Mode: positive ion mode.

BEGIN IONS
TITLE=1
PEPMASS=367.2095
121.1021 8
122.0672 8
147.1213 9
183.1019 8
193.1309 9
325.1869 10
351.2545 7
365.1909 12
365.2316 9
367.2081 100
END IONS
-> Tentative composition C18H32NaO6+. The call may need more than this one scan. Retention 4.2 min.

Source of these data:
Source given for the study: environmental samples
Mass spectrometer: maXis
Setting: houses along an urbanization gradient, Amazon
Material: house surface swab
Data set: Amazon urbanization - housing analysis
Tags: urbanization, housing, Amazon, environment
Repository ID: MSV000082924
